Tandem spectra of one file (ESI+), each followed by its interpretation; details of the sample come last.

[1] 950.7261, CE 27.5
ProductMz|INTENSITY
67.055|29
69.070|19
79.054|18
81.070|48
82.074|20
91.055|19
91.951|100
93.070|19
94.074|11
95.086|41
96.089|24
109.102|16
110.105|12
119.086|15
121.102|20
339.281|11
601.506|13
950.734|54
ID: Best ion formula, uncertain: C61H98NaO6+. What was isolated is the M+1 isotope of that ion. The spectrum may be mixed. Elutes at 19.9 min.

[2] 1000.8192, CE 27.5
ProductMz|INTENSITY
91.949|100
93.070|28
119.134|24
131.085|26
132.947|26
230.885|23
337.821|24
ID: Best ion formula, uncertain: C65H108NO6+. What was isolated is the M+2 isotope of that ion. Elutes at 20.0 min.

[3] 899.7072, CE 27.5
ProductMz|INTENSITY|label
67.055|67|C5H7+
69.070|31|C5H9+
79.054|23|C6H7+
81.070|99|C6H9+
82.074|30|
83.086|29|C6H11+
93.070|36|C7H9+
95.086|82|C7H11+
96.089|29|
107.086|28|C8H11+
109.102|44|C8H13+
121.102|37|C9H13+
123.117|31|C9H15+
135.117|24|C10H15+
264.241|29|
600.507|55|
601.512|100|
602.516|77|
ID: Best ion formula, uncertain: C57H96NaO6+. The spectrum may be mixed. Elutes at 20.0 min.

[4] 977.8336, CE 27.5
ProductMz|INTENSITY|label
69.070|15|C5H9+
79.054|16|C6H7+
81.070|25|C6H9+
91.054|20|C7H7+
93.070|17|C7H9+
95.086|25|C7H11+
105.071|12|C8H9+
109.102|13|C8H13+
119.086|14|C9H11+
121.102|14|C9H13+
327.232|12|C22H31O2+
339.290|29|C21H39O3+
353.246|25|
625.519|21|
647.503|100|
651.535|35|
673.519|92|C40H69N2O6+
695.502|58|C42H67N2O6+
ID: Best ion formula, uncertain: C62H109N2O6+. Another ion of the same compound would help confirm this. The spectrum may be mixed. Elutes at 20.2 min.

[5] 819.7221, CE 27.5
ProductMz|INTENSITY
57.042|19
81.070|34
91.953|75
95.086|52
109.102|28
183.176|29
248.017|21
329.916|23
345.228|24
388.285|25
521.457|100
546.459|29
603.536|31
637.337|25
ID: By mass alone: 109.102 C8H13+, 95.086 C7H11+, 81.070 C6H9+. No formula scored well. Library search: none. Elutes at 20.2 min.

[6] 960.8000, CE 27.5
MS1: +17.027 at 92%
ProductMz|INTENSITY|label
67.055|58|C5H7+
80.948|37|
81.070|81|C6H9+
91.055|70|C7H7+
91.953|87|
93.070|45|C7H9+
95.086|100|C7H11+
97.102|39|C7H13+
105.070|41|C8H9+
109.102|49|C8H13+
119.086|66|C9H11+
121.102|51|C9H13+
131.086|36|C10H11+
133.102|58|C10H13+
161.134|36|C12H17+
203.180|66|C15H23+
639.538|62|C42H71O4+
902.730|44|C58H96NO6+ loss of C4H10
ID: Best ion formula, uncertain: C62H106NO6+. A better scan would help confirm this. Elutes at 20.3 min.

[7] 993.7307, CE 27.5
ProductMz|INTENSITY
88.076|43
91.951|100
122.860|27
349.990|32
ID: The ion is C63H102KO6+. Another ion of the same compound would help confirm this. Some main peaks are unassigned, so the spectrum may be mixed. Elutes at 20.3 min.

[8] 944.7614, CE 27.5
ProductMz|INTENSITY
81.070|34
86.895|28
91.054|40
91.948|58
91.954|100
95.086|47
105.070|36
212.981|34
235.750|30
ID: Best ion formula, uncertain: C61H102NO6+. A better scan would help confirm this. Some main peaks are unassigned, so the spectrum may be mixed. The spectrum may be mixed. Elutes at 20.3 min.

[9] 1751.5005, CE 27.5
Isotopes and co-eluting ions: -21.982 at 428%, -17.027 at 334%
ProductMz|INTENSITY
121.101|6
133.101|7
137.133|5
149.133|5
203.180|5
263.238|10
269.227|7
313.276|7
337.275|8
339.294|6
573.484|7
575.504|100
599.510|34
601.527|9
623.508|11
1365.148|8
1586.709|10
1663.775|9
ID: The ion is C112H200NO12+. Another ion of the same compound would help confirm this. Some main peaks are unassigned, so the spectrum may be mixed. Elutes at 20.4 min.

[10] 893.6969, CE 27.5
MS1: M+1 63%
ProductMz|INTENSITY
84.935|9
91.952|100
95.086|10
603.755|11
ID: Best ion formula, uncertain: C55H98KO6+. Another ion of the same compound would help confirm this. Some main peaks are unassigned, so the spectrum may be mixed. Elutes at 20.4 min.

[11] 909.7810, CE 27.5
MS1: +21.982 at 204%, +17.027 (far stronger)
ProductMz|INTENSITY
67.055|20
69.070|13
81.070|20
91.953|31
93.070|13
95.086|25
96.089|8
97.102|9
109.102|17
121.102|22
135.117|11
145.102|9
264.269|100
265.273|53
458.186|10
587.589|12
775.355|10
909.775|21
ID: By mass alone: 145.102 C11H13+, 135.117 C10H15+, 121.102 C9H13+, 109.102 C8H13+, 97.102 C7H13+, 95.086 C7H11+, 93.070 C7H9+, 81.070 C6H9+, 69.070 C5H9+, 67.055 C5H7+. No formula scored well. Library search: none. Elutes at 20.5 min.

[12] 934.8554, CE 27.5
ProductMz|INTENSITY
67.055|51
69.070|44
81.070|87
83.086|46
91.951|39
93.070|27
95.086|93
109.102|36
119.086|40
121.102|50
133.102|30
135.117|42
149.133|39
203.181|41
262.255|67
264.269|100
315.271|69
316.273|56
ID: By mass alone: 149.133 C11H17+, 135.117 C10H15+, 133.102 C10H13+, 121.102 C9H13+, 119.086 C9H11+, 109.102 C8H13+, 95.086 C7H11+, 93.070 C7H9+, 83.086 C6H11+, 81.070 C6H9+, 69.070 C5H9+, 67.055 C5H7+. No formula scored well. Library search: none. The spectrum may be mixed. Elutes at 20.6 min.

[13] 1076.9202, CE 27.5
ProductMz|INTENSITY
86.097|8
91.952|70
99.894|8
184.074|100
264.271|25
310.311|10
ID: Best ion formula, uncertain: C65H124N2O7P+. What was isolated is the M+1 isotope of that ion. Elutes at 20.6 min.

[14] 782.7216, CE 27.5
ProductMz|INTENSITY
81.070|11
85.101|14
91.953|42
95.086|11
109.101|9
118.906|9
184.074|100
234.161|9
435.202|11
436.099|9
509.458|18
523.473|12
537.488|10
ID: By mass alone: 109.101 C8H13+, 95.086 C7H11+, 85.101 C6H13+, 81.070 C6H9+. No formula scored well. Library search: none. Elutes at 20.7 min.

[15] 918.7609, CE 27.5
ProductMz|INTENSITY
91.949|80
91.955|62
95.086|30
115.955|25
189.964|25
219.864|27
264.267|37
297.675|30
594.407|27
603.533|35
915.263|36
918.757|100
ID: Best ion formula, uncertain: C57H101NNaO6+. Another ion of the same compound would help confirm this. Some main peaks are unassigned, so the spectrum may be mixed. Elutes at 20.7 min.

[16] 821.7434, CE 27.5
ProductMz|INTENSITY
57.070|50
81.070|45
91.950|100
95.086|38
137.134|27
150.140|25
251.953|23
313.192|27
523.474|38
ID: Best ion formula, uncertain: C51H98NO6+. What was isolated is the M+1 isotope of that ion. Elutes at 20.7 min.

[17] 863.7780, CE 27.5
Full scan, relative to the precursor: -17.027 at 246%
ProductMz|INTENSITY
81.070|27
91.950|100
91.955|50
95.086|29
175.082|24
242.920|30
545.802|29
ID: The ion is C53H103N2O6+. Another ion of the same compound would help confirm this. Some main peaks are unassigned, so the spectrum may be mixed. Elutes at 20.7 min.

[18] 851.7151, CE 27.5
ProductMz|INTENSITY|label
67.055|30|C5H7+
69.070|20|C5H9+
71.086|45|C5H11+
81.070|56|C6H9+
83.086|41|C6H11+
85.101|33|C6H13+
95.086|68|C7H11+
96.089|30|
97.102|22|C7H13+
109.102|43|C8H13+
110.105|23|
123.117|26|C9H15+
552.508|35|
553.512|58|
554.515|44|
576.509|51|
577.512|100|
578.516|97|
ID: Best ion formula, uncertain: C53H96NaO6+. Likely class: Glycerolipids. The spectrum may be mixed. Elutes at 20.8 min.

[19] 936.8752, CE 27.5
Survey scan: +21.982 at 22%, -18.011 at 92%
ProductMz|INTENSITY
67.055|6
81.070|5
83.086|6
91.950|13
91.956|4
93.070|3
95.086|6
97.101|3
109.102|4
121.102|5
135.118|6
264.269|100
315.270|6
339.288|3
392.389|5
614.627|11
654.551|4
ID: By mass alone: 135.118 C10H15+, 121.102 C9H13+, 95.086 C7H11+, 83.086 C6H11+, 67.055 C5H7+. No formula scored well. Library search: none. Elutes at 20.9 min.

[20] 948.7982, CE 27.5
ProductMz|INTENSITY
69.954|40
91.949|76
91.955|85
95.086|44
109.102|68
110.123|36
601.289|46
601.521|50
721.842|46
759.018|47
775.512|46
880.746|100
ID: Best ion formula, uncertain: C61H106NO6+. Some main peaks are unassigned, so the spectrum may be mixed. The spectrum may be mixed. Elutes at 21.0 min.

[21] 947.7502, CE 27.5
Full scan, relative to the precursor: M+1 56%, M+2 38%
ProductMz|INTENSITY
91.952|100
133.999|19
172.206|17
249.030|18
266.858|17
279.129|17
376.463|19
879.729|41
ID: Best ion formula, uncertain: C59H104KO6+. Another ion of the same compound would help confirm this. Some main peaks are unassigned, so the spectrum may be mixed. Elutes at 21.0 min.

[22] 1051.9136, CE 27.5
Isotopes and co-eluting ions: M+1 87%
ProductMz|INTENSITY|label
86.097|5|C5H12N+
91.952|10|
125.000|3|
184.074|100|C5H15NO4P+
523.387|3|
ID: Likely formula C63H120NO7P ([M+NH4]+, ion C63H124N2O7P+). Elutes at 21.0 min.
Possible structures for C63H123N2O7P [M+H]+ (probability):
  CCCCCCCCC=CCCCCCCCCCCCCCC(=O)OC(C=CCCCCCCCCCCCCC)C(COP(=O)([O-])OCC[N+](C)(C)C)NC(=O)CCCCCCCCCCCCCCC: 6%
  CCCCCCCCC=CCCCCCCCCCCCC(=O)OC(C=CCCCCCCCCCCCCC)C(COP(=O)([O-])OCC[N+](C)(C)C)NC(=O)CCCCCCCCCCCCCCCCC: 4%
  something else: 90%

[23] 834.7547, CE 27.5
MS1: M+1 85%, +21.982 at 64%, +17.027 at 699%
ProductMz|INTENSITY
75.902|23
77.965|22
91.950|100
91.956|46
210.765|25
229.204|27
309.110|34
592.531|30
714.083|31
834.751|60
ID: The ion is C52H100NO6+. A better scan would help confirm this. Some main peaks are unassigned, so the spectrum may be mixed. Elutes at 21.0 min.

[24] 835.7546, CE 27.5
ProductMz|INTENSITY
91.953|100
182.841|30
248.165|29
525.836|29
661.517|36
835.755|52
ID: Best ion formula, uncertain: C52H100NO6+. What was isolated is the M+1 isotope of that ion. Elutes at 21.0 min.

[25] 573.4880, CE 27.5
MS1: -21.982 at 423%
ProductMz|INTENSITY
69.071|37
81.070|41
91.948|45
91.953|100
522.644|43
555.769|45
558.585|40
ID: The ion is C35H66NaO4+. Another ion of the same compound would help confirm this. Some main peaks are unassigned, so the spectrum may be mixed. Elutes at 21.0 min.

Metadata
Organism or sample type: Mus musculus
Instrument: Thermo Q Exactive Orbitrap
Run details: treatment: dimethyl fumarate; material: blood plasma; medium: high-fat diet; chromatography: Reversed phase; Thermo Acclaim C30 (150 x 2.1mm,3um); diet: HFD; sample source: Plasma
Project: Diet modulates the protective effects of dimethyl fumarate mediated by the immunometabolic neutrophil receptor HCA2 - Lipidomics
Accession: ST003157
